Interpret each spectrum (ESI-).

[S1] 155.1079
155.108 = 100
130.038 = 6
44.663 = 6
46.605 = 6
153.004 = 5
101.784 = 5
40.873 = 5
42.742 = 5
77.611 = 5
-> The ion is C9H15O2-. A better scan would help confirm this. The spectrum may be mixed. It comes off at 1.4 min. Energy setting: 77.

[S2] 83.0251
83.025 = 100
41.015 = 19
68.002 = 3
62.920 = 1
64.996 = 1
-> Likely formula C3H4N2O ([M-H]-, ion C3H3N2O-). The spectrum may be mixed. It comes off at 1.4 min. Energy setting: 77.
Fragment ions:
  83.025 = precursor
  68.002 = C2N2O-•
Possible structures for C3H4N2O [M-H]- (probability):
  1,3-Dihydroimidazol-2-one, O=c1[nH]cc[nH]1: 0.30
  Cyanoacetamide, N#CCC(N)=O: 0.04
  none of these: 0.66

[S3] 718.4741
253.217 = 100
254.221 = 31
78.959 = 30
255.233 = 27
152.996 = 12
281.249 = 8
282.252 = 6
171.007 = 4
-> The ion is C38H70O10P-. The selected precursor is its M+1 isotope peak. It comes off at 1.5 min. Energy setting: 77.

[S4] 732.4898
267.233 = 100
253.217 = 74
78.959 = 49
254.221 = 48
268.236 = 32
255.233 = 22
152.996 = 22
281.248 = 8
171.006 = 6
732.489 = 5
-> Best ion formula, uncertain: C39H72O10P-. It comes off at 1.5 min. Energy setting: 77.

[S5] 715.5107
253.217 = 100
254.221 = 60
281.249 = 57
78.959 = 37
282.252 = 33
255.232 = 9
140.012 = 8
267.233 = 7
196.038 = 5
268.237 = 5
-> Lipid PE 34:2 (C39H74NO8P, [M-H]-); chains and positions are not fixed. The selected precursor is its M+1 isotope peak. It comes off at 1.5 min. Energy setting: 77.

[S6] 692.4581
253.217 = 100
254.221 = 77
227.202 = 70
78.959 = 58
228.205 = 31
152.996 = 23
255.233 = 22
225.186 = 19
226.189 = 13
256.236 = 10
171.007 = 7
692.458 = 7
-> The ion is C36H68O10P-. Class: Glycerophospholipids. The selected precursor is its M+1 isotope peak. It comes off at 1.5 min. Energy setting: 77.

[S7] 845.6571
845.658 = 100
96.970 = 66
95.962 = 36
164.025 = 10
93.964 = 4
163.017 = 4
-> Likely undecaprenyl phosphate, CC(C)=CCCC(C)=CCCC(C)=CCCC(C)=CCCC(C)=CCCC(C)=CCCC(C)=CCCC(C)=CCCC(C)=CCCC(C)=CCCC(C)=CCOP(=O)(O)O (C55H91O4P, [M-H]-). It comes off at 1.5 min. Energy setting: 77.
Fragment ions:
  845.658 = precursor
  163.017 = C5H8O4P-
  96.970 = H2O4P- dihydrogen phosphate
Possible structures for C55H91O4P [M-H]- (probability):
  undecaprenyl phosphate, CC(C)=CCCC(C)=CCCC(C)=CCCC(C)=CCCC(C)=CCCC(C)=CCCC(C)=CCCC(C)=CCCC(C)=CCCC(C)=CCCC(C)=CCOP(=O)(O)O: 0.72
  none of these: 0.28

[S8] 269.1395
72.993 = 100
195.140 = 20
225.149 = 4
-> [M-H]- of C14H22O5; best candidate, uncertain: O=C(O)C(O)C(C(=O)O)C12CCCCC1CCCC2. It comes off at 1.5 min. Energy setting: 77.
Fragment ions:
  225.149 = C13H21O3- loss of CO2
  195.140 = C12H19O2- loss of C2H2O3
  72.993 = C2HO3-
Possible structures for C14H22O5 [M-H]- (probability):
  O=C(O)C(O)C(C(=O)O)C12CCCCC1CCCC2: 0.51
  O=C(O)C(O)C(C(=O)O)C1CCCC2CCCCC21: 0.05
  none of these: 0.44

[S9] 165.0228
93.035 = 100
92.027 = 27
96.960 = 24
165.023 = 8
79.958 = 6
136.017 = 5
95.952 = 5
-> The ion is C5H9O4S-. A better scan would help confirm this. Much of the strong signal is not assigned to this ion. The spectrum may be mixed. It comes off at 1.6 min. Energy setting: 77.

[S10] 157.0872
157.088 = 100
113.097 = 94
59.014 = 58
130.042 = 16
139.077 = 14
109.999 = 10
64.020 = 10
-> Likely formula C8H14O3 ([M-H]-, ion C8H13O3-). The spectrum may be mixed. It comes off at 1.6 min. Energy setting: 77.
Fragment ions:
  157.088 = precursor
  139.077 = C8H11O2- loss of H2O
  113.097 = C7H13O- loss of CO2
  59.014 = C2H3O2- loss of C6H10O

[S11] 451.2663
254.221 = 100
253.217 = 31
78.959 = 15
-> The ion is C21H41NO7P-. The selected precursor is its M+1 isotope peak. It comes off at 1.6 min. Energy setting: 77.

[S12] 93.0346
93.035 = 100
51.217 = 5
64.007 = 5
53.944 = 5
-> Best ion formula, uncertain: C6H5O-. Possibly formed in the source. It comes off at 1.7 min. Energy setting: 77.

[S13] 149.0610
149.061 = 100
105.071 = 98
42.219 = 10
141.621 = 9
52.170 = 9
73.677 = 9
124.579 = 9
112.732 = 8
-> Likely formula C9H10O2 ([M-H]-, ion C9H9O2-). A better scan would help confirm this. It comes off at 1.7 min. Energy setting: 77.
Fragment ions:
  149.061 = precursor
  105.071 = C8H9- loss of CO2
Possible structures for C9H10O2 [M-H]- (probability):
  Hydratropic acid, CC(C(=O)O)c1ccccc1: 0.10
  2,4-dimethylbenzoic acid, Cc1ccc(C(=O)O)c(C)c1: 0.07
  4-methylcyclohepta-1,3,6-triene-1-carboxylic acid, CC1=CC=C(C(=O)O)C=CC1: 0.04
  3,4-Dimethylbenzoic acid, Cc1ccc(C(=O)O)cc1C: 0.03
  2,5-dimethylbenzoic acid, Cc1ccc(C)c(C(=O)O)c1: 0.03
  none of these: 0.73

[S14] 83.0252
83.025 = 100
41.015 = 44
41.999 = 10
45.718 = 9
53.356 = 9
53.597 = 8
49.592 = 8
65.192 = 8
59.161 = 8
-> Likely formula C3H4N2O ([M-H]-, ion C3H3N2O-). It comes off at 2.0 min. Energy setting: 77.
Fragment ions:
  83.025 = precursor
  41.999 = CNO- loss of C2H3N
Possible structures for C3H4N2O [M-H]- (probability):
  N-cyanoacetamide, CC(=O)NC#N: 0.35
  none of these: 0.65

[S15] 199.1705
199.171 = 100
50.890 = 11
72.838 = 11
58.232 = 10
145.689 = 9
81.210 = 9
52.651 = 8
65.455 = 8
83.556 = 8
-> The ion is C12H23O2-. A better scan would help confirm this. It comes off at 2.0 min. Energy setting: 77.

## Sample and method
Species: Escherichia coli
Acquired on: Thermo Orbitrap Exploris 240
Material: bacterial cell pellet
Time: 2 h
Strain: clinical isolate
Dose: 4x MIC
Study: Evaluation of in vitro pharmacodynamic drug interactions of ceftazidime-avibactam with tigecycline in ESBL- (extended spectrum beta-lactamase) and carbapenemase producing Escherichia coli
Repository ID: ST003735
